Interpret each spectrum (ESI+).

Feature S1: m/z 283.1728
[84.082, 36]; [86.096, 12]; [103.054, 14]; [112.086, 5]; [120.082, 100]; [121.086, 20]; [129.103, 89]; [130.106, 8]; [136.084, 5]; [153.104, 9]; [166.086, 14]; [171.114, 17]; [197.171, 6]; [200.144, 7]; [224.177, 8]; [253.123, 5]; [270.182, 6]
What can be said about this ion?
Low-mass fragments fit 86.096 C5H12N+. No confident formula. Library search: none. Observed at 3.5 min.

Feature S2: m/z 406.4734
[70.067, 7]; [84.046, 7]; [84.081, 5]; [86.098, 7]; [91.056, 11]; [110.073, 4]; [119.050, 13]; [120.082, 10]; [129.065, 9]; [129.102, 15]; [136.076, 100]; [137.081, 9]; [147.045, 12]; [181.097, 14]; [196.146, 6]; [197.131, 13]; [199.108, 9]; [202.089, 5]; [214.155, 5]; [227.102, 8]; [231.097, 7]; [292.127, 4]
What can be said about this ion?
Low-mass fragments fit 120.082 C8H10N+, 86.098 C5H12N+, 84.081 C5H10N+. No confident formula. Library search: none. Observed at 3.6 min.

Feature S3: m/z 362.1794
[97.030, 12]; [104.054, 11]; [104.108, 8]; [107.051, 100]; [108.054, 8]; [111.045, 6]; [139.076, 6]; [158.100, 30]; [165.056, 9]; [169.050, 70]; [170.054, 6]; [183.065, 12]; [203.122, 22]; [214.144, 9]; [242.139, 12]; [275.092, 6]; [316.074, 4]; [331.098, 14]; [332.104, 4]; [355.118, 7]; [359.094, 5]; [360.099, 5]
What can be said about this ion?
Low-mass fragments fit 107.051 C7H7O+, 104.108 C5H14NO+. No confident formula. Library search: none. Observed at 3.6 min.

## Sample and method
Source given for the study: food metagenome
Mass spectrometer: maXis
Study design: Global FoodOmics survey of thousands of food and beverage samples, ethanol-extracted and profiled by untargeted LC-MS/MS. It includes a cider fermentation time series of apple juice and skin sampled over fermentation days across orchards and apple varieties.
Sample metadata: material: food; method: C18 reverse phase, positive ESI, maXis Impact HD; extract: ethanol-water
Study: GFOP - Food - Plate1-26;28
